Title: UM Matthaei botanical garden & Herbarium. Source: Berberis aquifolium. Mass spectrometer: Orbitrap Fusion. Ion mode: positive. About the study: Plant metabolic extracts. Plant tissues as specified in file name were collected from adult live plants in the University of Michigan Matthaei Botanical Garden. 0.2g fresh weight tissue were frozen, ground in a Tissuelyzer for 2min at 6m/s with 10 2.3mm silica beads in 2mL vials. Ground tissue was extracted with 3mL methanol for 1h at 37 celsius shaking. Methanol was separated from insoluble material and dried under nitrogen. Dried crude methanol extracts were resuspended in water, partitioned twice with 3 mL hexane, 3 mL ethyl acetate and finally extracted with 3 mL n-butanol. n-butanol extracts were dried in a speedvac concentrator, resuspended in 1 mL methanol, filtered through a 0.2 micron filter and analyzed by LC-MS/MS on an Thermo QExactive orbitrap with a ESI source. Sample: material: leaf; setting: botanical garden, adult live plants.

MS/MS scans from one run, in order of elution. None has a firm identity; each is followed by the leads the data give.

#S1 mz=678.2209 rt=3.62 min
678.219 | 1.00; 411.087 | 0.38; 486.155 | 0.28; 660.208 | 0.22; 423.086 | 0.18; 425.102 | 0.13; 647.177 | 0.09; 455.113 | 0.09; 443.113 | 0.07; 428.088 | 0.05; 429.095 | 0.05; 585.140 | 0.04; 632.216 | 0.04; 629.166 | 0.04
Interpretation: Mass differences fit CH2O2 to 632.216. Tentative formulas, best first: C35H36NO13+ 0.32. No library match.

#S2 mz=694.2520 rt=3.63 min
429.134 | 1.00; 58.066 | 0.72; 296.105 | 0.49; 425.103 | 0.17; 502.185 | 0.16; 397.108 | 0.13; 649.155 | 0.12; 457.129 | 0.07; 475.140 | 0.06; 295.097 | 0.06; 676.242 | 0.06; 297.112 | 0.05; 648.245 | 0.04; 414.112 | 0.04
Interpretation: Small ions: 58.066 C3H8N+. Tentative formulas, best first: C36H40NO13+ 0.29. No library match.

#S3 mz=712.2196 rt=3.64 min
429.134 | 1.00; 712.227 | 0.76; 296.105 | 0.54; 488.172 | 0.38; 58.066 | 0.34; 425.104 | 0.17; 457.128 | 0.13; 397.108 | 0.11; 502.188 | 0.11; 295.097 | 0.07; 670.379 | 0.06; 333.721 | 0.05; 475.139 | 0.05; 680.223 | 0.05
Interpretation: Small ions: 58.066 C3H8N+. Tentative formulas, best first: C30H38N3O17+ 0.36; C42H34NO10+ 0.11. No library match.

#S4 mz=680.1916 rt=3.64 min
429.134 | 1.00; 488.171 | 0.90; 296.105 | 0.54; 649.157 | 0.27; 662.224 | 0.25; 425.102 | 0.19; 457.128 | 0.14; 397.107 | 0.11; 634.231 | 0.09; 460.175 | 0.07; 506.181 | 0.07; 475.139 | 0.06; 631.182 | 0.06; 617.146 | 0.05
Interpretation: Tentative formulas, best first: C41H30NO9+ 0.11. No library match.

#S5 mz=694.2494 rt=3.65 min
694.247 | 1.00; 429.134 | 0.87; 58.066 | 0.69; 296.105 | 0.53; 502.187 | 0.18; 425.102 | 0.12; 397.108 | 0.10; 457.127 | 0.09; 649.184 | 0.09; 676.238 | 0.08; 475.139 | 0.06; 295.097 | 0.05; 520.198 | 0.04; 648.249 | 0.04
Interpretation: Tentative formulas, best first: C36H40NO13+ 0.79; C37H44NO8S2+ 0.11. If right, neutral C36H39NO13, [M+H]+. Under C36H40NO13+: fragments: 676.238 C36H38NO12+, 520.198 C29H30NO8+, 502.187 C29H28NO7+, 475.139 C27H23O8+, 457.127 C27H21O7+, 429.134 C26H21O6+, 425.102 C26H17O6+, 397.108 C25H17O5+, 295.097 C18H15O4+, 58.066 C3H8N+. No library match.

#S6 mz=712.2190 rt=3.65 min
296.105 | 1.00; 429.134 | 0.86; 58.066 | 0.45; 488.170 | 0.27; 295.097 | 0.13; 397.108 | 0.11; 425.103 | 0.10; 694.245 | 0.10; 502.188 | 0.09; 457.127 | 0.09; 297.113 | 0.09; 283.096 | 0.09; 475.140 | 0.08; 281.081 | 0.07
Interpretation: Small ions: 58.066 C3H8N+. Tentative formulas, best first: C42H34NO10+ 0.35. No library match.

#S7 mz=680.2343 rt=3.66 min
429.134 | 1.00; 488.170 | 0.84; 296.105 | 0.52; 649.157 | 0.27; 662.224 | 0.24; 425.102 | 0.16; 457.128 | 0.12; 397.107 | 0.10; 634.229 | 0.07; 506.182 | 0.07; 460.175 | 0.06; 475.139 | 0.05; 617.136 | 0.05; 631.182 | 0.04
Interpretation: Mass differences fit H2O to 662.224. Tentative formulas, best first: C35H38NO13+ 0.79. If right, neutral C35H37NO13, [M+H]+. Under C35H38NO13+: fragments: 662.224 C35H36NO12+, 634.229 C34H36NO11+, 631.182 C34H31O12+, 506.182 C28H28NO8+, 488.170 C28H26NO7+, 475.139 C27H23O8+, 460.175 C27H26NO6+, 457.128 C27H21O7+, 429.134 C26H21O6+, 425.102 C26H17O6+, 397.107 C25H17O5+. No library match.

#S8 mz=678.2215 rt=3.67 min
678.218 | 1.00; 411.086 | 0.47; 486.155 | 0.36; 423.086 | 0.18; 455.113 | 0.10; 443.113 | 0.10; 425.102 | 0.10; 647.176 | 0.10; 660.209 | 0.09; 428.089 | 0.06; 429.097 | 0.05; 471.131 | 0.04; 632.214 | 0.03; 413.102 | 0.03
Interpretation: Tentative formulas, best first: C35H36NO13+ 0.30. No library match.

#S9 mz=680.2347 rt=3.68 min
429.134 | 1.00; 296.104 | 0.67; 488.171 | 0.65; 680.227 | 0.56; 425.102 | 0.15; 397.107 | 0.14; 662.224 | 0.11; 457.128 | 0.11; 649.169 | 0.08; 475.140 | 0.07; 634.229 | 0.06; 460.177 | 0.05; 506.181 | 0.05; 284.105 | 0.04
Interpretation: Mass differences fit H2O to 662.224. Tentative formulas, best first: C35H38NO13+ 0.79. If right, neutral C35H37NO13, [M+H]+. Under C35H38NO13+: peaks explained: 662.224 C35H36NO12+, 634.229 C34H36NO11+, 506.181 C28H28NO8+, 488.171 C28H26NO7+, 475.140 C27H23O8+, 460.177 C27H26NO6+, 457.128 C27H21O7+, 429.134 C26H21O6+, 425.102 C26H17O6+, 397.107 C25H17O5+. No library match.

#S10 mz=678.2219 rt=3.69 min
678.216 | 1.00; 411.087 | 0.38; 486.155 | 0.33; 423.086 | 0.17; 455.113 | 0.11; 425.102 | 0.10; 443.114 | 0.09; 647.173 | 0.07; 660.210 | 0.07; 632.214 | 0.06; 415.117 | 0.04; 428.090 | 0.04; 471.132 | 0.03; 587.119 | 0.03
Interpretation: Tentative formulas, best first: C41H32N3O7+ 0.34. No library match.

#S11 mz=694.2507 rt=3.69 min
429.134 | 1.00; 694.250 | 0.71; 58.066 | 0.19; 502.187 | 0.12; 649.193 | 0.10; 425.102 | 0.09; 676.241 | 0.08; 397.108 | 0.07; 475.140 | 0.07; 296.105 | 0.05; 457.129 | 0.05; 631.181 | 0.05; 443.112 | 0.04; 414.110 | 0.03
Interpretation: Small ions: 58.066 C3H8N+. Tentative formulas, best first: C36H40NO13+ 0.47. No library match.

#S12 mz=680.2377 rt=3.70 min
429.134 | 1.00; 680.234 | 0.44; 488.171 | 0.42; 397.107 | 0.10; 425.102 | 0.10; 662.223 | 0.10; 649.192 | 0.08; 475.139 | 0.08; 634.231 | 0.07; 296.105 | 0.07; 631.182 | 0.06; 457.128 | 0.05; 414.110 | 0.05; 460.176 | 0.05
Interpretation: Tentative formulas, best first: C32H39FNO14+ 0.64. If right, neutral C32H38FNO14, [M+H]+. Under C32H39FNO14+: main product ions: 662.223 C32H37FNO13+, 649.192 C31H34FO14+, 634.231 C31H37FNO12+, 631.182 C31H32FO13+, 488.171 C25H27FNO8+, 475.139 C24H24FO9+, 460.176 C24H27FNO7+, 457.128 C24H22FO8+, 429.134 C23H22FO7+, 425.102 C23H18FO7+, 397.107 C22H18FO6+. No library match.

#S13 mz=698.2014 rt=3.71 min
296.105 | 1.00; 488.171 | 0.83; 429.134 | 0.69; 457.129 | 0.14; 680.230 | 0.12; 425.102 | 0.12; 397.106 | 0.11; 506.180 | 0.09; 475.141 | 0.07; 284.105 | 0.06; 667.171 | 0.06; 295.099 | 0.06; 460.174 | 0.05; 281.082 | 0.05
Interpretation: Tentative formulas, best first: C41H32NO10+ 0.38. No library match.

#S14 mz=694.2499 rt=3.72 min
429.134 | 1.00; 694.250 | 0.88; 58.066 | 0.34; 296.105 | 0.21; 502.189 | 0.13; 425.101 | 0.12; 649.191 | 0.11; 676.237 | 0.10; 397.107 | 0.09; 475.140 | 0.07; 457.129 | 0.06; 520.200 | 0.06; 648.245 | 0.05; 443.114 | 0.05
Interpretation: Mass differences fit C2H7N to 649.191. Tentative formulas, best first: C36H40NO13+ 0.85. If right, neutral C36H39NO13, [M+H]+. Under C36H40NO13+: main product ions: 676.237 C36H38NO12+, 649.191 C34H33O13+, 648.245 C35H38NO11+, 502.189 C29H28NO7+, 475.140 C27H23O8+, 457.129 C27H21O7+, 443.114 C26H19O7+, 429.134 C26H21O6+, 425.101 C26H17O6+, 397.107 C25H17O5+, 58.066 C3H8N+. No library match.

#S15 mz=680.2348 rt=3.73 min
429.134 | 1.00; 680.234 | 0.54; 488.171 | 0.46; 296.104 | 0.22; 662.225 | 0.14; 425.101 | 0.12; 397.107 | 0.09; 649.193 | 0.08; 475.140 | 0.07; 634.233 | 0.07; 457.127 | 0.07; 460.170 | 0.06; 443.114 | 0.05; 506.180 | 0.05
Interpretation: Mass differences fit H2O to 662.225. No formula scored well. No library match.

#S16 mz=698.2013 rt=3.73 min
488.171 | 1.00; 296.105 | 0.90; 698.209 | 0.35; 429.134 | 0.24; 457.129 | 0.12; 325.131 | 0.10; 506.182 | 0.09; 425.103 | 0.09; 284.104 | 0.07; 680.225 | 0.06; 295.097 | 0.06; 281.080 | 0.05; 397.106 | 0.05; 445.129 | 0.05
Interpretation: Tentative formulas, best first: C41H32NO10+ 0.35. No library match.

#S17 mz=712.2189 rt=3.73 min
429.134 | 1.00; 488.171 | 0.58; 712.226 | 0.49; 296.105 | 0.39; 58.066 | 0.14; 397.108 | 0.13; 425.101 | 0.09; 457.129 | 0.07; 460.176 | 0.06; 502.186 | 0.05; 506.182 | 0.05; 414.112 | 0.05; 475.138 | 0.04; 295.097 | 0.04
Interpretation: Small ions: 58.066 C3H8N+. Tentative formulas, best first: C30H38N3O17+ 0.44; C42H34NO10+ 0.38. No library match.

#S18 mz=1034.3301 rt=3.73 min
1034.325 | 1.00 (precursor); 296.105 | 0.45; 680.235 | 0.40; 163.039 | 0.30 (C9H7O3+); 1016.318 | 0.17 (C52H50N5O17+ (loss of H2O)); 746.363 | 0.09; 429.126 | 0.08; 670.373 | 0.08; 337.092 | 0.07; 1006.996 | 0.06; 488.170 | 0.06; 260.095 | 0.06 (C17H12N2O+•); 533.099 | 0.06; 425.103 | 0.06
Interpretation: C52H52N5O18+; most likely C26H24N2O9 as [2M+NH4]+. No structure assigned. Another ion of the same compound would help confirm this. Estimated probability 0.80.

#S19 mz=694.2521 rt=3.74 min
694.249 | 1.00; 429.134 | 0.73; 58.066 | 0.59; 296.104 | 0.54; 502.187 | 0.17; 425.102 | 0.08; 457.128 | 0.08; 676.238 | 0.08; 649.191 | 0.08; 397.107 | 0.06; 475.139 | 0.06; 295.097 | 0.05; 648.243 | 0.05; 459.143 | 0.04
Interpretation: Small ions: 58.066 C3H8N+. Tentative formulas, best first: C36H40NO13+ 0.43. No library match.

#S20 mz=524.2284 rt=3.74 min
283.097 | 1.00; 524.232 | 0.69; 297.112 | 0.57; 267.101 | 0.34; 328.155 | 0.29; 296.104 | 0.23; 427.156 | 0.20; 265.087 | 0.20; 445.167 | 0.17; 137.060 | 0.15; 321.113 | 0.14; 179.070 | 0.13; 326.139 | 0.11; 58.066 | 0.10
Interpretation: Tentative formulas, best first: C29H34NO8+ 0.76. Under C29H34NO8+: fragment formulas: 445.167 C27H25O6+, 427.156 C27H23O5+, 328.155 C19H22NO4+, 326.139 C19H20NO4+, 321.113 C20H17O4+, 297.112 C18H17O4+, 283.097 C17H15O4+, 267.101 C17H15O3+, 265.087 C17H13O3+, 179.070 C10H11O3+, 137.060 C8H9O2+, 58.066 C3H8N+. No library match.

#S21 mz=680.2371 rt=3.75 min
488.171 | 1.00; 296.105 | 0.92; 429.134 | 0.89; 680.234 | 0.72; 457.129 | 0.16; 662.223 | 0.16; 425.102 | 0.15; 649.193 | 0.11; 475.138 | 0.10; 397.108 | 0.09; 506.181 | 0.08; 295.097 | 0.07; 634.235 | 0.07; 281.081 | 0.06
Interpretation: Tentative formulas, best first: C35H38NO13+ 0.47. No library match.

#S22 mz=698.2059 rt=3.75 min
488.171 | 1.00 (C28H26NO7+); 296.104 | 0.71 (C18H16O4+•); 698.208 | 0.32 (precursor); 429.134 | 0.22 (C26H21O6+); 457.127 | 0.12 (C27H21O7+); 425.102 | 0.07 (C26H17O6+); 325.131 | 0.07; 506.181 | 0.07 (C28H28NO8+); 284.104 | 0.06; 680.223 | 0.06; 445.127 | 0.04 (C26H21O7+); 295.096 | 0.04 (C18H15O4+); 281.079 | 0.04; 475.137 | 0.04
Interpretation: Tentative composition C34H36NO15+. Estimated probability 0.51.

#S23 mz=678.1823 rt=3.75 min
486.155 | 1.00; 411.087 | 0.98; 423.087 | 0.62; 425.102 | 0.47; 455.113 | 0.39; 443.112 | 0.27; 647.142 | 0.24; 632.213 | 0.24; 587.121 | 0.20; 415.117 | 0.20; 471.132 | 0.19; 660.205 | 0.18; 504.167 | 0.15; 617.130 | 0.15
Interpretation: Mass differences fit CH5N to 647.142, C3H9NO2 to 587.121. Tentative formulas, best first: C34H32NO14+ 0.40. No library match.

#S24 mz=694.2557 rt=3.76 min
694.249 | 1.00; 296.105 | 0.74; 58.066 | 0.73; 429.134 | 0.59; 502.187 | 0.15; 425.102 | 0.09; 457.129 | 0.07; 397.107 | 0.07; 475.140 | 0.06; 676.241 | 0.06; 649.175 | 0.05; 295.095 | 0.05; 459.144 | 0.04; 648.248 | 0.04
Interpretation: Tentative formulas, best first: C42H36N3O7+ 0.52. If right, neutral C42H35N3O7, [M+H]+. Under C42H36N3O7+: peaks explained: 648.248 C41H34N3O5+, 502.187 C29H28NO7+, 459.144 C27H23O7+, 457.129 C27H21O7+, 429.134 C26H21O6+, 425.102 C26H17O6+, 397.107 C25H17O5+, 58.066 C3H8N+. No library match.

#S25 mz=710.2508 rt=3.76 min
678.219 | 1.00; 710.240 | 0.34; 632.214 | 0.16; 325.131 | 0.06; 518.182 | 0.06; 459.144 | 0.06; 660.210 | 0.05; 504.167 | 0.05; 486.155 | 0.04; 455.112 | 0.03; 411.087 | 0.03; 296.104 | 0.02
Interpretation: Tentative composition C29H44NO19+. Another ion of the same compound would help confirm this.

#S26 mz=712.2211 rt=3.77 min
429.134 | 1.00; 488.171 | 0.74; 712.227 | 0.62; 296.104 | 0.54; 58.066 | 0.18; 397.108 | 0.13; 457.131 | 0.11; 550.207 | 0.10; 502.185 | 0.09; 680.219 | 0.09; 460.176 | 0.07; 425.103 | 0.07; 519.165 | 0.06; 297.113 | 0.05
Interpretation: Small ions: 58.066 C3H8N+. Tentative formulas, best first: C30H38N3O17+ 0.14. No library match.

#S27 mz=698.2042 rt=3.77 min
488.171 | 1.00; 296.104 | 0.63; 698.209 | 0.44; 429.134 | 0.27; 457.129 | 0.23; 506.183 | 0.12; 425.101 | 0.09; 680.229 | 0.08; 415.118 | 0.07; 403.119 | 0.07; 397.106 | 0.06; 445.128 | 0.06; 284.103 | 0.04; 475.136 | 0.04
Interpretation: Tentative formulas, best first: C32H37NNaO15+ 0.12. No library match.

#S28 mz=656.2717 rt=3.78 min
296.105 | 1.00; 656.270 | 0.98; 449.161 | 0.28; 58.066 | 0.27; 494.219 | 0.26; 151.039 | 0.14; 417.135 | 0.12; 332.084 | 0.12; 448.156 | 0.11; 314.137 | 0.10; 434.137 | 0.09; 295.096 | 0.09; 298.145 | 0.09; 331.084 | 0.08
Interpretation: Mass differences fit C6H10O5 to 494.219. Small ions: 58.066 C3H8N+. Tentative formulas, best first: C34H42NO12+ 0.18. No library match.

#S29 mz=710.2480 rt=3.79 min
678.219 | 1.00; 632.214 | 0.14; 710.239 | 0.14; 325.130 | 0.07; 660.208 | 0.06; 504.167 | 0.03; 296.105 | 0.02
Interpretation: Tentative formulas, best first: C36H40NO14+ 0.18. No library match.
